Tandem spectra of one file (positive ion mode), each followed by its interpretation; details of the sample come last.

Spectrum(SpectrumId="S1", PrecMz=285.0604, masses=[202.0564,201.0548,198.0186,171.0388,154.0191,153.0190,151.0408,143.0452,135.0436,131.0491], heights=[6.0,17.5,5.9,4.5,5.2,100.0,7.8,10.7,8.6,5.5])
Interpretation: Precursor loses C5H8O4 to 153.0190. Low-mass fragments fit 143.0452 C5H7N2O3+. Formula: undetermined. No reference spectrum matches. Observed at 1.2 min.

Spectrum(SpectrumId="S2", PrecMz=355.1028, masses=[319.0815,301.0711,289.0697,283.0603,271.0602,259.0604,255.0653,245.0807,236.0637,235.0602,231.0652,231.0300,229.0500,217.0496,206.0543,205.0496,203.0703,193.0494,189.0546], heights=[5.4,12.9,4.4,12.3,19.8,24.7,6.6,15.4,10.7,95.7,22.0,4.0,4.2,14.6,14.4,100.0,4.9,4.7,10.4], ion=["C16H15O7+ (2 H2O lost)","C16H13O6+ (3 H2O lost)","C15H13O6+ (CH6O3 lost)","C16H11O5+ (H8O4 lost)","C15H11O5+ (CH8O4 lost)","C14H11O5+ (C2H8O4 lost)","C15H11O4+ (CH8O5 lost)","C14H13O4+ (C2H6O5 lost)","","C12H11O5+ (C4H8O4 lost)","C13H11O4+ (C3H8O5 lost)","","C13H9O4+ (C3H10O5 lost)","C12H9O4+ (C4H10O5 lost)","","C11H9O4+ (C5H10O5 lost)","C12H11O3+ (C4H8O6 lost)","C10H9O4+ (C6H10O5 lost)","C11H9O3+ (C5H10O6 lost)"])
Interpretation: [M+H]+ of C16H18O9; a weak lead is Biflorin, Cc1cc(=O)c2c(O)c(C3OC(CO)C(O)C(O)C3O)c(O)cc2o1 or something close to it. Estimated probability 0.51. Observed at 2.5 min.
Chance of each structure for C16H18O9 [M+H]+: Biflorin, Cc1cc(=O)c2c(O)c(C3OC(CO)C(O)C(O)C3O)c(O)cc2o1: 0.35 | Isobiflorin, Cc1cc(=O)c2c(O)cc(O)c(C3OC(CO)C(O)C(O)C3O)c2o1: 0.21 | none of these: 0.44

Spectrum(SpectrumId="S3", PrecMz=355.1027, masses=[319.0805,301.0710,289.0706,283.0600,271.0601,259.0597,255.0654,245.0808,236.0632,235.0600,231.0650,229.0493,217.0497,206.0546,205.0494,203.0697,193.0498,189.0546], heights=[4.9,12.1,4.1,12.2,19.1,24.0,6.2,15.2,10.4,95.4,22.1,4.4,14.8,14.2,100.0,4.6,4.9,10.0], ion=["C16H15O7+ (2 H2O lost)","C16H13O6+ (3 H2O lost)","C15H13O6+ (CH6O3 lost)","C16H11O5+ (H8O4 lost)","C15H11O5+ (CH8O4 lost)","C14H11O5+ (C2H8O4 lost)","C15H11O4+ (CH8O5 lost)","C14H13O4+ (C2H6O5 lost)","","C12H11O5+ (C4H8O4 lost)","C13H11O4+ (C3H8O5 lost)","C13H9O4+ (C3H10O5 lost)","C12H9O4+ (C4H10O5 lost)","","C11H9O4+ (C5H10O5 lost)","C12H11O3+ (C4H8O6 lost)","C10H9O4+ (C6H10O5 lost)","C11H9O3+ (C5H10O6 lost)"])
Interpretation: [M+H]+ of C16H18O9; a weak lead is Biflorin, Cc1cc(=O)c2c(O)c(C3OC(CO)C(O)C(O)C3O)c(O)cc2o1 or something close to it. Estimated probability 0.51. Observed at 2.5 min.
Chance of each structure for C16H18O9 [M+H]+: Biflorin, Cc1cc(=O)c2c(O)c(C3OC(CO)C(O)C(O)C3O)c(O)cc2o1: 0.35 | Isobiflorin, Cc1cc(=O)c2c(O)cc(O)c(C3OC(CO)C(O)C(O)C3O)c2o1: 0.21 | none of these: 0.44

Spectrum(SpectrumId="S4", PrecMz=635.0884, masses=[303.0132,278.0345,277.0352,259.0226,154.0209,153.0181], heights=[12.0,9.3,100.0,5.8,12.9,77.7], ion=["","","C13H9O7+","C13H7O6+","","C7H5O4+"])
Interpretation: Likely formula C27H22O18 ([M+H]+, ion C27H23O18+). Likely class: Tannins. Estimated probability 0.98. Observed at 1.2 min.
Chance of each structure for C27H22O18 [M+H]+: Corilagin, O=C(OC1OC2COC(=O)c3cc(O)c(O)c(O)c3-c3c(cc(O)c(O)c3O)C(=O)OC(C2O)C1O)c1cc(O)c(O)c(O)c1: 0.30 | Strictinin, O=C(OC1OC2COC(=O)c3cc(O)c(O)c(O)c3-c3c(cc(O)c(O)c3O)C(=O)OC2C(O)C1O)c1cc(O)c(O)c(O)c1: 0.09 | O=C(OC(C(=O)CO)C1OC(=O)c2cc(O)c(O)c(O)c2-c2c(cc(O)c(O)c2O)C(=O)OCC1O)c1cc(O)c(O)c(O)c1: 0.03 | none of these: 0.58

Spectrum(SpectrumId="S5", PrecMz=355.1028, masses=[319.0796,301.0714,289.0714,283.0608,273.0772,271.0604,259.0605,255.0657,245.0791,236.0636,235.0595,231.0636,231.0301,229.0495,217.0490,206.0535,205.0495,203.0701,193.0494,189.0542], heights=[5.4,12.7,6.0,11.9,4.5,19.9,26.8,7.5,15.6,9.4,100.0,16.5,5.2,4.3,13.5,17.4,98.3,4.4,4.4,10.4], ion=["","C16H13O6+ (3 H2O lost)","C15H13O6+ (CH6O3 lost)","C16H11O5+ (H8O4 lost)","","C15H11O5+ (CH8O4 lost)","C14H11O5+ (C2H8O4 lost)","C15H11O4+ (CH8O5 lost)","","","C12H11O5+ (C4H8O4 lost)","","","C13H9O4+ (C3H10O5 lost)","C12H9O4+ (C4H10O5 lost)","","C11H9O4+ (C5H10O5 lost)","C12H11O3+ (C4H8O6 lost)","C10H9O4+ (C6H10O5 lost)","C11H9O3+ (C5H10O6 lost)"])
Interpretation: [M+H]+ of C16H18O9; a weak lead is Biflorin, Cc1cc(=O)c2c(O)c(C3OC(CO)C(O)C(O)C3O)c(O)cc2o1 or something close to it. Estimated probability 0.51. Observed at 2.4 min.
Chance of each structure for C16H18O9 [M+H]+: Biflorin, Cc1cc(=O)c2c(O)c(C3OC(CO)C(O)C(O)C3O)c(O)cc2o1: 0.35 | Isobiflorin, Cc1cc(=O)c2c(O)cc(O)c(C3OC(CO)C(O)C(O)C3O)c2o1: 0.21 | none of these: 0.44

Spectrum(SpectrumId="S6", PrecMz=802.1132, masses=[465.0720,345.0230,303.0136,278.0363,277.0345], heights=[4.8,11.2,26.5,18.8,100.0], ion=["","C16H9O9+","","","C13H9O7+"])
Interpretation: [M+NH4]+ of C34H24O22; a weak lead is Pedunculagin, O=C1OCC2OC(O)C3OC(=O)c4cc(O)c(O)c(O)c4-c4c(cc(O)c(O)c4O)C(=O)OC3C2OC(=O)c2cc(O)c(O)c(O)c2-c2c1cc(O)c(O)c2O or something close to it. Likely class: Tannins. Estimated probability 0.52. Observed at 0.7 min.
Chance of each structure for C34H24O22 [M+NH4]+: Pedunculagin, O=C1OCC2OC(O)C3OC(=O)c4cc(O)c(O)c(O)c4-c4c(cc(O)c(O)c4O)C(=O)OC3C2OC(=O)c2cc(O)c(O)c(O)c2-c2c1cc(O)c(O)c2O: 0.38 | O=C1OCC2OC(O)C3OC(=O)c4cc(O)c(O)c(O)c4-c4c(cc(O)c(O)c4O)C(=O)OC2C3OC(=O)c2cc(O)c(O)c(O)c2-c2c1cc(O)c(O)c2O: 0.05 | O=C1OCC2OC3OC(=O)c4cc(O)c(O)c(O)c4-c4c(cc(O)c(O)c4O)C(=O)OC(C3O)C2OC(=O)c2cc(O)c(O)c(O)c2-c2c1cc(O)c(O)c2O: 0.05 | none of these: 0.52

Spectrum(SpectrumId="S7", PrecMz=355.1024, masses=[355.1077,337.0939,319.0820,301.0696,289.0680,265.0732,259.0573,247.0621,245.0802,245.0465,237.0398,236.0636,235.0600,233.0487,219.0630,217.0483,206.0568,205.0497,205.0218], heights=[4.8,5.5,30.0,9.7,9.0,5.0,13.3,9.0,20.9,4.6,4.2,10.2,100.0,4.5,11.2,9.7,23.3,50.9,8.4], ion=["","","C16H15O7+ (2 H2O lost)","C16H13O6+ (3 H2O lost)","","","","","C14H13O4+ (C2H6O5 lost)","","C11H9O6+ (C5H10O3 lost)","","C12H11O5+ (C4H8O4 lost)","","","","C11H10O4+•","C11H9O4+ (C5H10O5 lost)",""])
Interpretation: [M+H]+ of C16H18O9; a weak lead is Biflorin, Cc1cc(=O)c2c(O)c(C3OC(CO)C(O)C(O)C3O)c(O)cc2o1 or something close to it. Estimated probability 0.52. Observed at 1.8 min.
Chance of each structure for C16H18O9 [M+H]+: Biflorin, Cc1cc(=O)c2c(O)c(C3OC(CO)C(O)C(O)C3O)c(O)cc2o1: 0.36 | Isobiflorin, Cc1cc(=O)c2c(O)cc(O)c(C3OC(CO)C(O)C(O)C3O)c2o1: 0.21 | none of these: 0.43

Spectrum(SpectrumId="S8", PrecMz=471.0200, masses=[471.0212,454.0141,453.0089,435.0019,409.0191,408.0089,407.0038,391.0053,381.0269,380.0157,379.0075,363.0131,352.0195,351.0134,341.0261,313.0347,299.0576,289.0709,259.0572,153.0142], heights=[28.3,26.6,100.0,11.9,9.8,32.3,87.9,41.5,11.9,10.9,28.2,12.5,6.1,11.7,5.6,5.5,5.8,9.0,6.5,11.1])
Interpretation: Likely formula C21H10O13 ([M+H]+, ion C21H11O13+). Estimated probability 0.85. Observed at 0.9 min.
Chance of each structure for C21H10O13 [M+H]+: Flavogallonic acid, O=C(O)c1cc(O)c(O)c(O)c1-c1c(O)c(O)c2oc(=O)c3cc(O)c(O)c4oc(=O)c1c2c43: 0.48 | O=C(O)c1c(O)c(O)c(O)c(O)c1-c1cc2c(=O)oc3c(O)c(O)cc4c(=O)oc(c1O)c2c34 (in silico): 0.03 | none of these: 0.49

Spectrum(SpectrumId="S9", PrecMz=355.1031, masses=[319.0812,301.0702,289.0685,283.0601,273.0743,271.0598,259.0593,255.0634,247.0609,245.0815,236.0652,235.0599,231.0635,229.0481,227.0700,217.0499,206.0555,205.0492,203.0682,189.0522], heights=[7.6,12.4,7.3,8.8,4.5,15.3,22.8,4.2,4.1,16.2,9.2,100.0,16.1,5.2,4.3,10.1,19.8,82.1,4.4,7.5], ion=["C16H15O7+ (2 H2O lost)","C16H13O6+ (3 H2O lost)","","C16H11O5+ (H8O4 lost)","","C15H11O5+ (CH8O4 lost)","C14H11O5+ (C2H8O4 lost)","","C13H11O5+ (C3H8O4 lost)","C14H13O4+ (C2H6O5 lost)","","C12H11O5+ (C4H8O4 lost)","","","C14H11O3+ (C2H8O6 lost)","C12H9O4+ (C4H10O5 lost)","","C11H9O4+ (C5H10O5 lost)","",""])
Interpretation: [M+H]+ of C16H18O9; a weak lead is Biflorin, Cc1cc(=O)c2c(O)c(C3OC(CO)C(O)C(O)C3O)c(O)cc2o1 or something close to it. Estimated probability 0.51. Observed at 2.3 min.
Chance of each structure for C16H18O9 [M+H]+: Biflorin, Cc1cc(=O)c2c(O)c(C3OC(CO)C(O)C(O)C3O)c(O)cc2o1: 0.35 | Isobiflorin, Cc1cc(=O)c2c(O)cc(O)c(C3OC(CO)C(O)C(O)C3O)c2o1: 0.21 | none of these: 0.44

Spectrum(SpectrumId="S10", PrecMz=355.1028, masses=[319.0823,301.0709,283.0600,271.0604,259.0599,255.0646,245.0810,236.0637,235.0601,231.0651,217.0493,206.0546,205.0493,203.0702,193.0494,189.0551], heights=[5.7,12.4,11.2,19.2,24.7,6.6,15.5,10.8,98.1,23.2,13.2,13.8,100.0,4.5,5.0,9.3], ion=["C16H15O7+ (2 H2O lost)","C16H13O6+ (3 H2O lost)","C16H11O5+ (H8O4 lost)","C15H11O5+ (CH8O4 lost)","C14H11O5+ (C2H8O4 lost)","C15H11O4+ (CH8O5 lost)","C14H13O4+ (C2H6O5 lost)","","C12H11O5+ (C4H8O4 lost)","C13H11O4+ (C3H8O5 lost)","C12H9O4+ (C4H10O5 lost)","","C11H9O4+ (C5H10O5 lost)","C12H11O3+ (C4H8O6 lost)","C10H9O4+ (C6H10O5 lost)","C11H9O3+ (C5H10O6 lost)"])
Interpretation: [M+H]+ of C16H18O9; a weak lead is Biflorin, Cc1cc(=O)c2c(O)c(C3OC(CO)C(O)C(O)C3O)c(O)cc2o1 or something close to it. Estimated probability 0.51. Observed at 2.4 min.
Chance of each structure for C16H18O9 [M+H]+: Biflorin, Cc1cc(=O)c2c(O)c(C3OC(CO)C(O)C(O)C3O)c(O)cc2o1: 0.35 | Isobiflorin, Cc1cc(=O)c2c(O)cc(O)c(C3OC(CO)C(O)C(O)C3O)c2o1: 0.21 | none of these: 0.44

Spectrum(SpectrumId="S11", PrecMz=234.0764, masses=[234.0750,220.0550,219.0527,218.0473,190.0508,96.0438], heights=[35.4,9.0,100.0,4.3,5.1,13.2], ion=["C12H12NO4+ (precursor)","","C11H9NO4+•","","","C5H6NO+ (C7H6O3 lost)"])
Interpretation: Tentative composition C12H12NO4+. Estimated probability 0.67. Observed at 0.6 min.
Chance of each structure for C12H11NO4 [M+H]+: Casimiroin, COc1cc(=O)n(C)c2c3c(ccc12)OCO3: 0.23 | none of these: 0.77

Spectrum(SpectrumId="S12", PrecMz=787.0986, masses=[355.1025,321.0271,303.0146,278.0359,277.0333,163.1228,153.0178], heights=[12.9,4.1,9.2,16.7,100.0,5.7,54.7], ion=["","","","","C13H9O7+","","C7H5O4+"])
Interpretation: Likely formula C34H26O22 ([M+H]+, ion C34H27O22+). Estimated probability 0.95. Observed at 1.8 min.
Chance of each structure for C34H26O22 [M+H]+: Tellimagrandin I, O=C(OC1C(O)OC2COC(=O)c3cc(O)c(O)c(O)c3-c3c(cc(O)c(O)c3O)C(=O)OC2C1OC(=O)c1cc(O)c(O)c(O)c1)c1cc(O)c(O)c(O)c1: 0.11 | O=C(OCC1OC(OC(=O)c2cc(O)c(O)c(O)c2)C(O)C2OC(=O)c3cc(O)c(O)c(O)c3-c3c(cc(O)c(O)c3O)C(=O)OC12)c1cc(O)c(O)c(O)c1: 0.04 | none of these: 0.85

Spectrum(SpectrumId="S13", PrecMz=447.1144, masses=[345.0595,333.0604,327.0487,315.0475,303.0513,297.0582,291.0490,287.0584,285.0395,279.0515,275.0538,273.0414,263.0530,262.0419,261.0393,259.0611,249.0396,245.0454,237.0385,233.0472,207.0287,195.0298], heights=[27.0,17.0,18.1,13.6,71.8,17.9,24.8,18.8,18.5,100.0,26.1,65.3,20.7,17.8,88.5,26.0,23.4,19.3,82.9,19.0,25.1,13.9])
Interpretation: Tentative formulas, best first: C19H19N4O9+ (score 0.34, explains 96%). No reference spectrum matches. Observed at 0.6 min.

Spectrum(SpectrumId="S14", PrecMz=337.0925, masses=[301.0703,283.0584,273.0747,272.0655,271.0599,260.0634,259.0607,255.0671,245.0797,232.0694,231.0661,231.0293,229.0510,227.0718,217.0490,206.0506,205.0492,203.0709,193.0512], heights=[10.0,15.7,4.9,5.8,21.2,4.3,38.8,11.4,19.4,5.2,39.9,7.7,6.7,4.5,11.9,10.0,100.0,10.9,6.7], ion=["C16H13O6+ (2 H2O lost)","","C15H13O5+ (CH2O2 + H2O lost)","","C15H11O5+ (CH6O3 lost)","","C14H11O5+ (C2H6O3 lost)","","C14H13O4+ (C2H4O4 lost)","","","C12H7O5+ (C4H10O3 lost)","","","C12H9O4+ (C4H8O4 lost)","","C11H9O4+ (C5H8O4 lost)","C12H11O3+ (C4H6O5 lost)",""])
Interpretation: Ion formula C16H17O8+; adduct and structure open. Estimated probability 1.00. Observed at 2.5 min.
Chance of each structure for C16H18O9 [M+H-H2O]+: Biflorin, Cc1cc(=O)c2c(O)c(C3OC(CO)C(O)C(O)C3O)c(O)cc2o1: 0.30 | none of these: 0.70

Spectrum(SpectrumId="S15", PrecMz=787.1009, masses=[303.0136,278.0383,277.0345,153.0180], heights=[7.9,13.7,100.0,22.5], ion=["","","C13H9O7+","C7H5O4+"])
Interpretation: Likely formula C34H26O22 ([M+H]+, ion C34H27O22+). Estimated probability 0.97. Observed at 3.1 min.
Chance of each structure for C34H26O22 [M+H]+: Tellimagrandin I, O=C(OC1C(O)OC2COC(=O)c3cc(O)c(O)c(O)c3-c3c(cc(O)c(O)c3O)C(=O)OC2C1OC(=O)c1cc(O)c(O)c(O)c1)c1cc(O)c(O)c(O)c1: 0.11 | O=C(OCC1OC(OC(=O)c2cc(O)c(O)c(O)c2)C(O)C2OC(=O)c3cc(O)c(O)c(O)c3-c3c(cc(O)c(O)c3O)C(=O)OC12)c1cc(O)c(O)c(O)c1: 0.04 | none of these: 0.85

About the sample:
Source given for the study: food metagenome
Acquired on: maXis
This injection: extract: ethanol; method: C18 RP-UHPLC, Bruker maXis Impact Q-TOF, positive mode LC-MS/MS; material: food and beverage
Project: Global Foodomics dataset 3500
Tags: food
